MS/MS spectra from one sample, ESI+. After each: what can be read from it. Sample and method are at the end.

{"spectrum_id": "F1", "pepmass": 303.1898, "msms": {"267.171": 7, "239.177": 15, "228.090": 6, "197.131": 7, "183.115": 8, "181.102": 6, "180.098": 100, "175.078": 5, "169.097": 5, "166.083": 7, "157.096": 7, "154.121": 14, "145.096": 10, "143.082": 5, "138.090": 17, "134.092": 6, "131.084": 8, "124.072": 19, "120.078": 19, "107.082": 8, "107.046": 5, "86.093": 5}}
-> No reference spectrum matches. Formula candidates: C14H27N2O5+, score 0.38. Fragments with one fitting formula: 145.096 C6H13N2O2+. RT = 3.7 min

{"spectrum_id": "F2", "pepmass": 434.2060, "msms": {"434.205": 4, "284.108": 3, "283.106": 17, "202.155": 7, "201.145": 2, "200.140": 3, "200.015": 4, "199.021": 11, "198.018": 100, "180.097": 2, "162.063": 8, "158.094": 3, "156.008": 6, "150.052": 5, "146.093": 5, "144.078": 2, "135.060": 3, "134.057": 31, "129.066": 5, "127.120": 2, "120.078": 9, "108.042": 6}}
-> [M+H]+ of C22H31N3O4S, probably CC(=O)Nc1ccc(S(=O)(=O)N(CC(C)C)CC(O)C(N)Cc2ccccc2)cc1. Class: Benzene and substituted derivatives. (p = 0.77). RT = 4.0 min.
Structure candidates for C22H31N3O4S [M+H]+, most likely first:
CC(=O)Nc1ccc(S(=O)(=O)N(CC(C)C)CC(O)C(N)Cc2ccccc2)cc1 0.77
other 0.23
Peaks:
120.078: C3H10N3O2+
129.066: C5H9N2O2+
146.093: C5H12N3O2+
150.052: C3H8N3O4+
200.015: C11H6NOS+
202.155: C9H20N3O2+
283.106: C16H15N2O3+ (C6H17NOS lost)

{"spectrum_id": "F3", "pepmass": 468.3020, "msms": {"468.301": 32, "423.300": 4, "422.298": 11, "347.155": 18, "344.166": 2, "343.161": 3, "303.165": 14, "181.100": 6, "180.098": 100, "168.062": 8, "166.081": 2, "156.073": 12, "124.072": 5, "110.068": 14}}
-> Tentative composition C24H42N3O6+. (p = 0.77). RT = 4.0 min.
Peaks:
168.062: C3H10N3O5+
180.098: C5H14N3O4+
422.298: C23H40N3O4+ (CH2O2 lost)
468.301: precursor

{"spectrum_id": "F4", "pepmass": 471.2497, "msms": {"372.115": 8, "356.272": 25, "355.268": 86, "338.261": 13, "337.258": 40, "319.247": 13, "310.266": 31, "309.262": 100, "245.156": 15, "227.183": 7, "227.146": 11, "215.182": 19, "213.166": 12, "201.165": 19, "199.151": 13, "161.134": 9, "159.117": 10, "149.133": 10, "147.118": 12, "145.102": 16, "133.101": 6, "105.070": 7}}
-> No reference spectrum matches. No confident formula. Fragments with one fitting formula: 159.117 C12H15+, 149.133 C11H17+, 145.102 C11H13+, 133.101 C10H13+, 105.070 C8H9+. RT = 4.8 min

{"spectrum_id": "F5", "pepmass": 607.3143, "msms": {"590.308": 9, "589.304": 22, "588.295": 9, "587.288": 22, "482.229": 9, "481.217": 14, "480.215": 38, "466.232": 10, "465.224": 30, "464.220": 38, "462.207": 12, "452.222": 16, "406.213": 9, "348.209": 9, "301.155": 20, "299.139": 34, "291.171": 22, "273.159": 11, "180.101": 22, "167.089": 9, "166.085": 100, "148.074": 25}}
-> Ion C33H43N4O7+, likely [M+H]+ of C33H42N4O7; structure open. Class: Tetrapyrroles and derivatives. (p = 0.88). RT = 4.7 min.
Peaks:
166.085: C9H12NO2+
180.101: C10H14NO2+
273.159: C16H21N2O2+
291.171: C16H23N2O3+
299.139: C17H19N2O3+
301.155: C17H21N2O3+
348.209: C22H26N3O+
406.213: C24H28N3O3+
452.222: C30H30NO3+ (C3H13N3O4 lost)
462.207: C31H28NO3+ (C2H15N3O4 lost)
465.224: C28H33O6+ (C5H10N4O lost)
466.232: C26H32N3O5+ (C7H11NO2 lost)
589.304: C33H41N4O6+ (H2O lost)

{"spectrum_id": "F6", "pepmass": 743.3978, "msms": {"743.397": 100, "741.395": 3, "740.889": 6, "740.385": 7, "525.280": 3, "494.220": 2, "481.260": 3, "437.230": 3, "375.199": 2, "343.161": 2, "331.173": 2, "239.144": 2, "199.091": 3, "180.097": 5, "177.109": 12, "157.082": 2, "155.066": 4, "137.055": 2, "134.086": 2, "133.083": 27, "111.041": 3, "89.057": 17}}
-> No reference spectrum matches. No confident formula. RT = 4.1 min

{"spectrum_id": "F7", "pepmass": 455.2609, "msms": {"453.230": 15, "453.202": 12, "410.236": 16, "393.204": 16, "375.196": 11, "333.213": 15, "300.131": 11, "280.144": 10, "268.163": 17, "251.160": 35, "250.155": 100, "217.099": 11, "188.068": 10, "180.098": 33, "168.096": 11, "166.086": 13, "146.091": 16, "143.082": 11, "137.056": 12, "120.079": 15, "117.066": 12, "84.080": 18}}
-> Tentative composition C25H35N4O4+. A better scan would help confirm this. (p = 0.73). RT = 3.9 min.
Peaks:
84.080: C5H10N+
117.066: C4H9N2O2+
137.056: C3H9N2O4+
143.082: C6H11N2O2+
146.091: C5H12N3O2+
166.086: C9H12NO2+
180.098: C5H14N3O4+
188.068: C6H10N3O4+
217.099: C12H13N2O2+
250.155: C13H20N3O2+
268.163: C13H22N3O3+ (C12H13NO lost)
280.144: C17H18N3O+ (C8H17NO3 lost)

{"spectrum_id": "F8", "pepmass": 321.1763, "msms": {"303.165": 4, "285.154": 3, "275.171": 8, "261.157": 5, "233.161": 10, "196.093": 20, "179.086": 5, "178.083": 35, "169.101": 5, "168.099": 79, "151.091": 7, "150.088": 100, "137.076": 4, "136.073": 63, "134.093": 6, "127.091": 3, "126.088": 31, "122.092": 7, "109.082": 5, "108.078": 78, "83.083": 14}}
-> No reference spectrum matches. Formula candidates: C12H25N4O6+, score 0.23. RT = 3.9 min

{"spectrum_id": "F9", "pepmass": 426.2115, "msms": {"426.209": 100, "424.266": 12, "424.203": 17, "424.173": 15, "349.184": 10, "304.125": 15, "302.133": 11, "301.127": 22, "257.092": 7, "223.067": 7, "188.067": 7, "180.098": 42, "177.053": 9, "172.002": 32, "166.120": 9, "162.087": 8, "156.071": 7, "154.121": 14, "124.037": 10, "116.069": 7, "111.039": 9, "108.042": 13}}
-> Tentative composition C22H28N5O4+. A better scan would help confirm this. (p = 0.76). RT = 3.6 min.
Peaks:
162.087: C5H12N3O3+
166.120: C5H16N3O3+
180.098: C5H14N3O4+
188.067: C6H10N3O4+
257.092: C14H13N2O3+ (C8H15N3O lost)
301.127: C15H17N4O3+ (C7H11NO lost)
349.184: C17H25N4O4+ (C5H3N lost)
426.209: precursor

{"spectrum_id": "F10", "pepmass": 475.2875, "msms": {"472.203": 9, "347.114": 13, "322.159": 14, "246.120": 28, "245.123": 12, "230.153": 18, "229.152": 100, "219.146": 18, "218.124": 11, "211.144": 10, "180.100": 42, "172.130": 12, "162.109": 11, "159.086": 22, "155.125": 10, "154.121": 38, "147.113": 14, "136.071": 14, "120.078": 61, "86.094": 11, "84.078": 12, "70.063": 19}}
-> Ion C25H39N4O5+, likely [M+H]+ of C25H38N4O5; structure open. A better scan would help confirm this. (p = 0.76). RT = 3.7 min.
Structure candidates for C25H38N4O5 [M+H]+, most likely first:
CCC(C)C(NC(=O)C1CCCN1C(=O)C(Cc1ccccc1)NC(=O)C(N)C(C)C)C(=O)O (in silico) 0.10
CC(C)CC(NC(=O)C1CCCN1C(=O)C(Cc1ccccc1)NC(=O)C(N)C(C)C)C(=O)O (in silico) 0.04
other 0.86
Peaks:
120.078: C3H10N3O2+
136.071: C3H10N3O3+
147.113: C6H15N2O2+
159.086: C5H11N4O2+
211.144: C11H19N2O2+
219.146: C8H19N4O3+
245.123: C9H17N4O4+

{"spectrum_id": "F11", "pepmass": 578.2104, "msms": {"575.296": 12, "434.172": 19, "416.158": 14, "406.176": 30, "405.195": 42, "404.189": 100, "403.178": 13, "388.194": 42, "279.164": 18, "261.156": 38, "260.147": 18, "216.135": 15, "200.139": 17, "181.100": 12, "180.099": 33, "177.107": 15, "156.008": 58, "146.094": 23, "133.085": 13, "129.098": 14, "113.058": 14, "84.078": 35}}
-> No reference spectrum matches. No confident formula. Mass differences fit C6H10O5 to 416.158. RT = 4.0 min

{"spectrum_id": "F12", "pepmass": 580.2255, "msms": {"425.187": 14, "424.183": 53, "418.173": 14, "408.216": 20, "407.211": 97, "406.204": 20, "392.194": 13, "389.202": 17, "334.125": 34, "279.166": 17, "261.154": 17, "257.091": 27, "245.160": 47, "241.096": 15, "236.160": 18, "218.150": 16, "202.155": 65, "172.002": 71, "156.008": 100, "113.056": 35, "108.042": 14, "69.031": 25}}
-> Tentative composition C27H38N3O9S+. (p = 0.58). RT = 4.3 min.
Peaks:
202.155: C9H20N3O2+
218.150: C9H20N3O3+
236.160: C9H22N3O4+
241.096: C14H13N2O2+
257.091: C14H13N2O3+

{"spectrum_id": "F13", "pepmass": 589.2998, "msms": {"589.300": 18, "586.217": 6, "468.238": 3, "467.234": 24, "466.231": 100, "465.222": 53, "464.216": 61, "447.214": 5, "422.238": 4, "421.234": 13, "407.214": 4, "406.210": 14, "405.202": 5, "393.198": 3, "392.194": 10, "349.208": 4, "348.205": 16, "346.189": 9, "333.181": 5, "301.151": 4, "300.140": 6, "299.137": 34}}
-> Ion C33H41N4O6+, likely [M+H]+ of C33H40N4O6; structure open. Class: Tetrapyrroles and derivatives. (p = 0.86). RT = 4.6 min.
Structure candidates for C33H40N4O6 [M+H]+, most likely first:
CC=C1C(=CC2=NC(=Cc3[nH]c(CC4NC(=O)C(CC)=C4C)c(C)c3CCC(=O)O)C(CCC(=O)O)=C2C)NC(=O)C1C (in silico) 0.13
other 0.87
Peaks:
333.181: C18H25N2O4+
346.189: C22H24N3O+
348.205: C22H26N3O+
406.210: C24H28N3O3+ (C9H13NO3 lost)
447.214: C28H31O5+ (C5H10N4O lost)
464.216: C26H30N3O5+ (C7H11NO lost)
466.231: C26H32N3O5+ (C7H9NO lost)
589.300: precursor

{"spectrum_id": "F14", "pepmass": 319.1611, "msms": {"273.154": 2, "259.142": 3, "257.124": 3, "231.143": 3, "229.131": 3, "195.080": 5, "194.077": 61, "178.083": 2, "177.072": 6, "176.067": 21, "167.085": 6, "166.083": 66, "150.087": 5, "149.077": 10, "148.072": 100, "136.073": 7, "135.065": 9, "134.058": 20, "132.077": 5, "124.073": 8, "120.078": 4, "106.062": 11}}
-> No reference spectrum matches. Formula candidates: C12H23N4O6+, score 0.23. RT = 3.9 min

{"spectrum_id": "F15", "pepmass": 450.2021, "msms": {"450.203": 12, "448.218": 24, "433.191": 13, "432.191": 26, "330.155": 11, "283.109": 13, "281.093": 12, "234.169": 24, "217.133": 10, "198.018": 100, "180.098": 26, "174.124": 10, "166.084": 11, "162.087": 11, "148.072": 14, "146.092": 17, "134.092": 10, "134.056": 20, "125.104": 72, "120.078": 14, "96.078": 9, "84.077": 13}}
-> Tentative composition C22H32N3O5S+. Class: Benzene and substituted derivatives. A better scan would help confirm this. (p = 0.71). RT = 3.6 min.
Structure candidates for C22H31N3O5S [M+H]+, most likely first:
CC(=O)Nc1ccc(S(=O)(=O)N(CC(O)C(N)Cc2ccccc2)CC(C)(C)O)cc1 (in silico) 0.09
CC(=O)Nc1ccc(S(=O)(=O)N(CC(C)CO)CC(O)C(N)Cc2ccccc2)cc1 (in silico) 0.03
other 0.88
Peaks:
134.056: C3H8N3O3+
134.092: C4H12N3O2+
146.092: C5H12N3O2+
148.072: C4H10N3O3+
162.087: C5H12N3O3+
174.124: C7H16N3O2+
180.098: C5H14N3O4+
217.133: C13H17N2O+
234.169: C11H24NO4+
281.093: C13H17N2O3S+ (C9H15NO2 lost)
432.191: C22H30N3O4S+ (H2O lost)
450.203: precursor

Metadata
Organism: Homo sapiens
Instrument: maXis
Preparation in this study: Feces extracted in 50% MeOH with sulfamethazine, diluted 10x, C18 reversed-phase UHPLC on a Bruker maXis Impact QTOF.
Method: C18 RP-UHPLC, Bruker maXis Impact
Treatment: no buffer
Clinical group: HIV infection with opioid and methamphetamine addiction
Material: feces
Extract: 50% methanol
Data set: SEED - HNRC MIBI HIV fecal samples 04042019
Tags: CMI, SEED, HIV, fecal, Human
